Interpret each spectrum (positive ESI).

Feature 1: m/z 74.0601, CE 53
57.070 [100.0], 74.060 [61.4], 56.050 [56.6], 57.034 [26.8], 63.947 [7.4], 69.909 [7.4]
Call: Ion formula probably C3H8NO+. The call may need more than this one scan. The spectrum may be mixed. Retention time: 25.0 min.

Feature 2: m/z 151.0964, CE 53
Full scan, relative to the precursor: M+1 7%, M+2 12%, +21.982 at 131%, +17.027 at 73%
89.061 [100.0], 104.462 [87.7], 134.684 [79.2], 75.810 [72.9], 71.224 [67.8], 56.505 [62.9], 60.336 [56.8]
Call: The ion is C6H15O4+. This scan alone may not settle the call. Some main peaks are unassigned, so the spectrum may be mixed. Retention time: 25.0 min.

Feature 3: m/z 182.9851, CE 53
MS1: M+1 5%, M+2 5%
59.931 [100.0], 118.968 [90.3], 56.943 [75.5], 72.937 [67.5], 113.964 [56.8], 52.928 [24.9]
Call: Reads as inorganic or metal-containing ion. Confidence 0.80. Retention time: 25.1 min.

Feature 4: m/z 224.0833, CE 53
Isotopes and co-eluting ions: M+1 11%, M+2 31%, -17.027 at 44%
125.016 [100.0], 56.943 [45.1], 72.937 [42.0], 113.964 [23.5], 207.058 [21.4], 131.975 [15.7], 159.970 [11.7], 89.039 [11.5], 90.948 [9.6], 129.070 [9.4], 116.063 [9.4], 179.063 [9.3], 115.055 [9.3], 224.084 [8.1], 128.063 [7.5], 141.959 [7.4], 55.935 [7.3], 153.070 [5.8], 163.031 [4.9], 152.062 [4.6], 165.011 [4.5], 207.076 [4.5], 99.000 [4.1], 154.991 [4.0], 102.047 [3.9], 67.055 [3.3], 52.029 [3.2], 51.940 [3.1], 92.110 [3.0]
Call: The ion is C12H15ClNO+. Some main peaks are unassigned, so the spectrum may be mixed. Retention time: 25.1 min.

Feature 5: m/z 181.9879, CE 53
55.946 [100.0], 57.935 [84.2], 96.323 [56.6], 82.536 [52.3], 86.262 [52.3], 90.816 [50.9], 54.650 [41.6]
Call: Reads as inorganic or metal-containing ion. This scan alone may not settle the call. Confidence 0.78. Retention time: 25.1 min.

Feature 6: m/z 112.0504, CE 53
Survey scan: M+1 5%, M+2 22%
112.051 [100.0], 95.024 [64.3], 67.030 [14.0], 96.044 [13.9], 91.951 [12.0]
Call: Tentatively Cytosine, N=c1ccnc(O)[nH]1 or a related isomer (C4H5N3O, [M+H]+). Confidence 0.58. Retention time: 25.1 min.
Peak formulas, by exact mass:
112.051: C4H6N3O+ (precursor)
95.024: C4H3N2O+ (NH3 lost)
67.030: C3H3N2+ (CH3NO lost)
Candidates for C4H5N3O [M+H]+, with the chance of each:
Cytosine, N=c1ccnc(O)[nH]1, p=0.41
not listed, p=0.59

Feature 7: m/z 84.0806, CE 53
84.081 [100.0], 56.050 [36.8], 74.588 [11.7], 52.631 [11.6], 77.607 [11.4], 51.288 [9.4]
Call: The ion is C5H10N+. This scan alone may not settle the call. The spectrum may be mixed. Retention time: 25.1 min.

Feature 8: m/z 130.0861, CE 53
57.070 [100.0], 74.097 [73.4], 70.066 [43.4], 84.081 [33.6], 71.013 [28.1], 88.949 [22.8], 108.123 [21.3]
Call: The ion is C6H12NO2+. This scan alone may not settle the call. Confidence 0.98. The spectrum may be mixed. Retention time: 25.1 min.
Peak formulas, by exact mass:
84.081: C5H10N+ (CH2O2 lost)
74.097: C4H12N+ (C2O2 lost)
71.013: C3H3O2+ (C3H9N lost)
70.066: C4H8N+ (C2H4O2 lost)
57.070: C4H9+ (C2H3NO2 lost)
Candidates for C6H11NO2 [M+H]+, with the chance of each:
Pipecolic acid, O=C(O)C1CCCCN1, p=0.31
not listed, p=0.69

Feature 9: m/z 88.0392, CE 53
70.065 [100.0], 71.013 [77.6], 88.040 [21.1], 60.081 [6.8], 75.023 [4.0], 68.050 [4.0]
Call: The ion is C3H6NO2+. The spectrum may be mixed. Retention time: 25.1 min.

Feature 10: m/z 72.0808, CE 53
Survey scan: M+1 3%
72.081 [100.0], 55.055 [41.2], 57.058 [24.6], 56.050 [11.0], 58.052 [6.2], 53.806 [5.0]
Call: Likely formula C4H9N ([M+H]+, ion C4H10N+). Confidence 0.84. Retention time: 25.1 min.
Peak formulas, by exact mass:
72.081: C4H10N+ (precursor)
56.050: C3H6N+ (CH4 lost)
55.055: C4H7+ (NH3 lost)

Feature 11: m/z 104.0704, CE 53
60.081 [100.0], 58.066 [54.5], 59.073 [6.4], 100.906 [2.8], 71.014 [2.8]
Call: Likely formula C4H9NO2 ([M+H]+, ion C4H10NO2+). Confidence 0.74. The spectrum may be mixed. Retention time: 25.1 min.
Peak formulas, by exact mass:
60.081: C3H10N+ (CO2 lost)
58.066: C3H8N+ (CH2O2 lost)

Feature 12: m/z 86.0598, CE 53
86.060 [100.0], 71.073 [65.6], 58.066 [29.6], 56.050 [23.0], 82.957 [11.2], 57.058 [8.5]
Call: Likely formula C4H7NO ([M+H]+, ion C4H8NO+). The spectrum may be mixed. Retention time: 25.1 min.

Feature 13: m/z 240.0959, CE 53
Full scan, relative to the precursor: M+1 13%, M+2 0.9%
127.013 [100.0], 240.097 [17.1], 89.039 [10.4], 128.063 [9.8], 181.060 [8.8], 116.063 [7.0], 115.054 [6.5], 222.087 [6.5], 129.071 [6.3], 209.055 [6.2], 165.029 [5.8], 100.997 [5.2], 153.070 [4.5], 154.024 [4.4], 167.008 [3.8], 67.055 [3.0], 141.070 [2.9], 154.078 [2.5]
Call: The ion is C13H17ClNO+. The selected precursor is its M+2 isotope peak. Retention time: 25.2 min.

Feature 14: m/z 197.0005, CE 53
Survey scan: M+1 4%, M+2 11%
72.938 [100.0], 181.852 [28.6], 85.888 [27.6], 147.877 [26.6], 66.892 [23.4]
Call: Reads as inorganic or metal-containing ion. Confidence 0.65. Retention time: 25.2 min.

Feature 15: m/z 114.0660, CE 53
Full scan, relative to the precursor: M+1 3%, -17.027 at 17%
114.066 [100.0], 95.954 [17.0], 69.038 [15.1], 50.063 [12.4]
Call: Ion formula probably C4H8N3O+. This scan alone may not settle the call. Retention time: 25.2 min.

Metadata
Source: Rattus norvegicus
Mass spectrometer: Thermo Q Exactive Orbitrap
Time: 3 weeks treatment
Health: control (group housed)
Treatment: fluoxetine
Material: serum
Dose: 15 mg/kg/day
Run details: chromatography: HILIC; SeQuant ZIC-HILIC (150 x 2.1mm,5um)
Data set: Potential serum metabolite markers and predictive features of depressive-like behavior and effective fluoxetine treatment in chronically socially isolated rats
